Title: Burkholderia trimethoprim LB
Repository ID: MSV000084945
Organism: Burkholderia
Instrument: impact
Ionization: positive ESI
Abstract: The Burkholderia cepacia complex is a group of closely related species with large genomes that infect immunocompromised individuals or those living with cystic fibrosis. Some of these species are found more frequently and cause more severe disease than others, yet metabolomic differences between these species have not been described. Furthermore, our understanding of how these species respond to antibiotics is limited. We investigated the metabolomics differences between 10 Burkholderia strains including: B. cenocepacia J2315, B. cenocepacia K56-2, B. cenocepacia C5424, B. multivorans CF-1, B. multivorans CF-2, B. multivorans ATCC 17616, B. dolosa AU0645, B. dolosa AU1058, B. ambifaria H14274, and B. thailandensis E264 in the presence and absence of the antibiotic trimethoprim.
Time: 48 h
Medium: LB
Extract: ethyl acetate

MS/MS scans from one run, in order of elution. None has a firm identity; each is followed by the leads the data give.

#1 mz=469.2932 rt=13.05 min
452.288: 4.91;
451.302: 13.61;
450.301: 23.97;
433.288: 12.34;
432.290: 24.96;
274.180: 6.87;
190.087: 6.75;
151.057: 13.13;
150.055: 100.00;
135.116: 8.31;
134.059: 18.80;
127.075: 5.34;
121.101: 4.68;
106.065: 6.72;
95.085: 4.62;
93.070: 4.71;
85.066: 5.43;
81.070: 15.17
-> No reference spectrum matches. Formula: undetermined. By mass alone: 135.116 C10H15+, 127.075 C7H11O2+, 106.065 C7H8N+, 81.070 C6H9+.

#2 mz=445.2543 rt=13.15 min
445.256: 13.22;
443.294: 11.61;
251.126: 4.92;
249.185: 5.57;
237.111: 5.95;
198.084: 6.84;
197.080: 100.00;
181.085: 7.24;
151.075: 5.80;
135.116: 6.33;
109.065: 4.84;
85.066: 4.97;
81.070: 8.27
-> Tentative composition C26H37O6+.
Peak formulas, by exact mass: m/z 81.070 C6H9+ | m/z 85.066 C5H9O+ | m/z 109.065 C7H9O+ | m/z 135.116 C10H15+ | m/z 151.075 C9H11O2+ | m/z 181.085 C10H13O3+ | m/z 197.080 C10H13O4+ | m/z 237.111 C13H17O4+ | m/z 249.185 C16H25O2+ | m/z 445.256 precursor

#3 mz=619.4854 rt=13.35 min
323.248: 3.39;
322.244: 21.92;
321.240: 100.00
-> Tentative composition C36H68NaO6+.
Peak formulas, by exact mass: m/z 321.240 C18H34NaO3+

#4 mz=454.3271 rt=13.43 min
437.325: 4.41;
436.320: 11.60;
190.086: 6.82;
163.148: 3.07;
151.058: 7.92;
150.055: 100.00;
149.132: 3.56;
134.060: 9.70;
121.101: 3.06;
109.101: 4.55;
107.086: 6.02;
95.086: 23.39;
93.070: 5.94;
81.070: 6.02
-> Likely formula C29H43NO3 ([M+H]+, ion C29H44NO3+). Likely class: Prenol lipids.
Peak formulas, by exact mass: m/z 81.070 C6H9+ | m/z 93.070 C7H9+ | m/z 95.086 C7H11+ | m/z 107.086 C8H11+ | m/z 109.101 C8H13+ | m/z 134.060 C8H8NO+ | m/z 150.055 C8H8NO2+ | m/z 190.086 C11H12NO2+ | m/z 436.320 C29H42NO2+

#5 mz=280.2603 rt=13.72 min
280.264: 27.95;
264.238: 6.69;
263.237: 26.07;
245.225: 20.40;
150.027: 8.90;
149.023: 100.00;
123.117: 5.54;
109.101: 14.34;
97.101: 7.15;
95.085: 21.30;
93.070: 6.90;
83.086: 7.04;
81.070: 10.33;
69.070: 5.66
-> Tentative composition C18H34NO+.

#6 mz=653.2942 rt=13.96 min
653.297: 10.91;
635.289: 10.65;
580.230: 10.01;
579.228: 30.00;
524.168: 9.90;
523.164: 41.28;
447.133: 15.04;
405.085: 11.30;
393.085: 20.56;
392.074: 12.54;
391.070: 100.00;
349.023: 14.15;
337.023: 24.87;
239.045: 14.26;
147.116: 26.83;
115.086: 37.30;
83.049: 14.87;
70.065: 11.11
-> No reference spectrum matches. Ranked ion formulas (unconfirmed): C40H42N2NaO5+ 0.21. Mass differences fit H2O to 635.289. By mass alone: 147.116 C11H15+, 115.086 C5H11N2O+, 70.065 C4H8N+.

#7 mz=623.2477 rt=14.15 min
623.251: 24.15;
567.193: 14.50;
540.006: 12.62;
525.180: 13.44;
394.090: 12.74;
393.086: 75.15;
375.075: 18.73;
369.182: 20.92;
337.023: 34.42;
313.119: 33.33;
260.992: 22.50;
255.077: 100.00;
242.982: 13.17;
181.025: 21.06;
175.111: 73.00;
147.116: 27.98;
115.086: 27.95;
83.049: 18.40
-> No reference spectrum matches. Formula: undetermined. Mass differences fit C4H8 to 567.193. By mass alone: 147.116 C11H15+, 115.086 C5H11N2O+, 83.049 C5H7O+.

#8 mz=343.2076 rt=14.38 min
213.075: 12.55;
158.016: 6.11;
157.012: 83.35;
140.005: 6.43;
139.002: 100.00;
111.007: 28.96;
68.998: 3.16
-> Tentatively tributyl (Z)-prop-1-ene-1,2,3-tricarboxylate, CCCCOC(=O)C=C(CC(=O)OCCCC)C(=O)OCCCC or a related isomer (C18H30O6, [M+H]+). Likely class: Carboxylic acids and derivatives.
Peak formulas, by exact mass: m/z 111.007 C5H3O3+ | m/z 157.012 C6H5O5+ | m/z 213.075 C10H13O5+

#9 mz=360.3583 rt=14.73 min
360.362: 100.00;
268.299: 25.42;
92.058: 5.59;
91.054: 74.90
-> Tentatively Cetalkonium, CCCCCCCCCCCCCCCC[N+](C)(C)Cc1ccccc1 or a related isomer (C25H46N, [M]+). Likely class: Benzene and substituted derivatives.
Chance of each structure: 0.63 Cetalkonium, CCCCCCCCCCCCCCCC[N+](C)(C)Cc1ccccc1 as [M]+ | 0.03 N-benzyl-16-methylheptadecan-1-amine, CC(C)CCCCCCCCCCCCCCCNCc1ccccc1 as [M+H]+ | 0.34 none of these
Peak formulas, by exact mass: m/z 91.054 C7H7+ | m/z 268.299 C18H38N+ | m/z 360.362 precursor

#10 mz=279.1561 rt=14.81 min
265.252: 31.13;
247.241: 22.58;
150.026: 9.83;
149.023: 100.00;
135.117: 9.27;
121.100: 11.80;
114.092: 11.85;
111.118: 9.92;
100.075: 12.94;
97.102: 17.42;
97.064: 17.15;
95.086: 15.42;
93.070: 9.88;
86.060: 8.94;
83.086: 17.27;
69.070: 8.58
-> Likely formula C16H22O4 ([M+H]+, ion C16H23O4+). Likely class: Benzene and substituted derivatives.
Peak formulas, by exact mass: m/z 69.070 C5H9+ | m/z 83.086 C6H11+ | m/z 93.070 C7H9+ | m/z 95.086 C7H11+ | m/z 97.064 C6H9O+ | m/z 97.102 C7H13+ | m/z 111.118 C8H15+ | m/z 121.100 C9H13+ | m/z 135.117 C10H15+ | m/z 149.023 C8H5O3+

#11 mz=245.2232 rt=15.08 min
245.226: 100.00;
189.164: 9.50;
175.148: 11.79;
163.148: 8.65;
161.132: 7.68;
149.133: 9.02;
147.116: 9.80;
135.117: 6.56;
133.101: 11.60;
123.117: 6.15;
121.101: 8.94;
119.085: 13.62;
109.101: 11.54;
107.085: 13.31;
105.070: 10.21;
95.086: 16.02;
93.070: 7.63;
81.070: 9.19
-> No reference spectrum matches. Formula: undetermined. Mass differences fit C4H8 to 189.164. By mass alone: 123.117 C9H15+, 109.101 C8H13+, 95.086 C7H11+, 81.070 C6H9+.

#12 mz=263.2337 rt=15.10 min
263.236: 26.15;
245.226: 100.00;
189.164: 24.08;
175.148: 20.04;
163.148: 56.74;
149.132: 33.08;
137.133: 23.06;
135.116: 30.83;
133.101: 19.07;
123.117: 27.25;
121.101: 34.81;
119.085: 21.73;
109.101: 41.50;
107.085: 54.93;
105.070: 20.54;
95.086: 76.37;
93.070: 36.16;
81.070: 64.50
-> Tentatively the lipid FA 18:2 (C18H32O2, [M+H-H2O]+).
Peak formulas, by exact mass: m/z 81.070 C6H9+ | m/z 93.070 C7H9+ | m/z 95.086 C7H11+ | m/z 105.070 C8H9+ | m/z 107.085 C8H11+ | m/z 109.101 C8H13+ | m/z 119.085 C9H11+ | m/z 121.101 C9H13+ | m/z 123.117 C9H15+ | m/z 133.101 C10H13+ | m/z 135.116 C10H15+ | m/z 137.133 C10H17+ | m/z 149.132 C11H17+ | m/z 163.148 C12H19+ | m/z 175.148 C13H19+ | m/z 189.164 C14H21+ | m/z 245.226 C18H29+ | m/z 263.236 precursor

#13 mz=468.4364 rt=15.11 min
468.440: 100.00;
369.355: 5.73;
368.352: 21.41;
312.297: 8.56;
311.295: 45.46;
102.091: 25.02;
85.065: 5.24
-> Tentatively CCCCCCCCCCCCCCCCCC(=O)OCCN1C(C)(C)CC(O)CC1(C)C or a related isomer (C29H57NO3, [M+H]+). Likely class: Fatty Acyls.
Chance of each structure for C29H57NO3 [M+H]+: 0.60 CCCCCCCCCCCCCCCCCC(=O)OCCN1C(C)(C)CC(O)CC1(C)C | 0.40 none of these
Peak formulas, by exact mass: m/z 85.065 C5H9O+ | m/z 102.091 C5H12NO+ | m/z 311.295 C20H39O2+ | m/z 368.352 C23H46NO2+ | m/z 468.440 precursor

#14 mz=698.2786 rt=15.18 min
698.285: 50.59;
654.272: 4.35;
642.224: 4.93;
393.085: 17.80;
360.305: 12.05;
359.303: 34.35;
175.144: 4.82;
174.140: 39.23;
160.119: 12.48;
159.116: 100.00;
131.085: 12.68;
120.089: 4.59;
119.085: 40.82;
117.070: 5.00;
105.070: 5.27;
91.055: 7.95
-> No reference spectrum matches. Formula: undetermined. By mass alone: 159.116 C12H15+, 131.085 C10H11+, 119.085 C9H11+, 105.070 C8H9+, 91.055 C7H7+.

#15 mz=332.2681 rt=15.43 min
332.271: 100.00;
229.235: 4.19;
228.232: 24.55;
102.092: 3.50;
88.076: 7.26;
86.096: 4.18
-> Tentatively N-(3-chloropropyl)hexadecanamide, CCCCCCCCCCCCCCCC(=O)NCCCCl or a related isomer (C19H38ClNO, [M+H]+).
Peak formulas, by exact mass: m/z 86.096 C5H12N+ | m/z 88.076 C4H10NO+ | m/z 102.092 C5H12NO+ | m/z 228.232 C14H30NO+ | m/z 332.271 precursor

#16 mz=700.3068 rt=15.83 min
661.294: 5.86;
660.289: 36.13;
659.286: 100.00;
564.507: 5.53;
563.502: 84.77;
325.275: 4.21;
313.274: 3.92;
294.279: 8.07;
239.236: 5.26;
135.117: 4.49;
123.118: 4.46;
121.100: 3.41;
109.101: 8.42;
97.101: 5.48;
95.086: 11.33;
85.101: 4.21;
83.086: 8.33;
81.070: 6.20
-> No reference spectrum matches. Formula: undetermined. By mass alone: 109.101 C8H13+, 97.101 C7H13+, 95.086 C7H11+, 83.086 C6H11+, 81.070 C6H9+.

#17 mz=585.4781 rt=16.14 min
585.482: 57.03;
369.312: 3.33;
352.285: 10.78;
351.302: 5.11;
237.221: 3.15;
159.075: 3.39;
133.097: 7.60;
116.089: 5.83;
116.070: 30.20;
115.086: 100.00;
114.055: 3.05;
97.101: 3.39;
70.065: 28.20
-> Tentative composition C33H65N2O6+. Likely class: Carboxylic acids and derivatives.
Peak formulas, by exact mass: m/z 70.065 C4H8N+ | m/z 115.086 C5H11N2O+ | m/z 116.070 C5H10NO2+ | m/z 133.097 C5H13N2O2+ | m/z 351.302 C21H39N2O2+ | m/z 352.285 C21H38NO3+ | m/z 585.482 precursor

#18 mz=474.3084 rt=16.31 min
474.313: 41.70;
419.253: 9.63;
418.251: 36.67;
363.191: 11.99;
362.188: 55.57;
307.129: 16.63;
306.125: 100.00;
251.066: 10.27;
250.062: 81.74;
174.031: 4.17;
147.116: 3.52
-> Tentative composition C28H45NO3P+. Likely class: Benzene and substituted derivatives.
Chance of each structure for C28H44NO3P [M+H]+: 0.18 CC(C)(C)c1ccc(OP(N)(=O)Oc2ccc(C(C)(C)C)cc2C(C)(C)C)c(C(C)(C)C)c1 (in silico) | 0.82 none of these
Peak formulas, by exact mass: m/z 174.031 C6H9NO3P+ | m/z 250.062 C12H13NO3P+ | m/z 306.125 C16H21NO3P+ | m/z 362.188 C20H29NO3P+ | m/z 418.251 C24H37NO3P+ | m/z 474.313 precursor

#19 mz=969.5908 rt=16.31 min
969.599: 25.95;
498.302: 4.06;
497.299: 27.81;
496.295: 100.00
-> Tentative composition C56H88N2NaO6P2+. Likely class: Benzene and substituted derivatives. This ion alone may not settle the call.

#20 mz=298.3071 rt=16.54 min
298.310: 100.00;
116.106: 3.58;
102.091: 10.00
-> Likely formula C19H39NO ([M+H]+, ion C19H40NO+). Likely class: Fatty Acyls.
Peak formulas, by exact mass: m/z 102.091 C5H12NO+ | m/z 116.106 C6H14NO+ | m/z 298.310 precursor

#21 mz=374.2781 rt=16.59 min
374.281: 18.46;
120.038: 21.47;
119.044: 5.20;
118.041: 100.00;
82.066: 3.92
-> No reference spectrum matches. Ranked ion formulas (unconfirmed): C20H41NO3P+ 0.12.

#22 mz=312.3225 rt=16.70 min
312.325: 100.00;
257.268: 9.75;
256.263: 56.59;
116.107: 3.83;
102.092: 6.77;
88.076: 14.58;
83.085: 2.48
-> Likely formula C20H41NO ([M+H]+, ion C20H42NO+).
Chance of each structure for C20H41NO [M+H]+: 0.09 Palmitamide, N-isobutyl-, CCCCCCCCCCCCCCCC(=O)NCC(C)C | 0.08 N-butylhexadecanamide, CCCCCCCCCCCCCCCC(=O)NCCCC | 0.83 none of these
Peak formulas, by exact mass: m/z 83.085 C6H11+ | m/z 88.076 C4H10NO+ | m/z 102.092 C5H12NO+ | m/z 116.107 C6H14NO+ | m/z 256.263 C16H34NO+ | m/z 312.325 precursor

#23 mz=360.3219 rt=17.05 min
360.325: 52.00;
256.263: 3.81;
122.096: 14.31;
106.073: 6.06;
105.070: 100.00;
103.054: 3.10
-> Likely C16 0 N-Acyl 2-phenylethylamine, CCCCCCCCCCCCCCCC(=O)NCCc1ccccc1 or a close isomer (C24H41NO, [M+H]+). Likely class: Fatty Acyls.
Chance of each structure for C24H41NO [M+H]+: 0.80 C16 0 N-Acyl 2-phenylethylamine, CCCCCCCCCCCCCCCC(=O)NCCc1ccccc1 | 0.20 none of these
Peak formulas, by exact mass: m/z 105.070 C8H9+ | m/z 122.096 C8H12N+ | m/z 360.325 precursor

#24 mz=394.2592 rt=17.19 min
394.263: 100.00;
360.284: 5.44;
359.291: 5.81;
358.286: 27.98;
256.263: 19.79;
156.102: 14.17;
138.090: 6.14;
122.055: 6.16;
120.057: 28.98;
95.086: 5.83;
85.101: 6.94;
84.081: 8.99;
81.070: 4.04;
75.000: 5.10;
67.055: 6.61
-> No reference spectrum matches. Formula: undetermined. Mass differences fit HCl to 358.286. By mass alone: 156.102 C8H14NO2+, 95.086 C7H11+, 85.101 C6H13+, 84.081 C5H10N+, 81.070 C6H9+, 67.055 C5H7+. Possible markers: 84.081 (lysine or pipecolate immonium).

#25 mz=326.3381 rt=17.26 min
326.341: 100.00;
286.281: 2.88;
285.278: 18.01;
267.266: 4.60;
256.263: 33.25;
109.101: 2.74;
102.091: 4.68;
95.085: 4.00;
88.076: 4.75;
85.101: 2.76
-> Tentatively amylamine-C16:0, CCCCCCCCCCCCCCCC(=O)NCCCCC or a related isomer (C21H43NO, [M+H]+). This scan alone may not settle the call.
Peak formulas, by exact mass: m/z 85.101 C6H13+ | m/z 88.076 C4H10NO+ | m/z 95.085 C7H11+ | m/z 102.091 C5H12NO+ | m/z 109.101 C8H13+ | m/z 256.263 C16H34NO+ | m/z 326.341 precursor
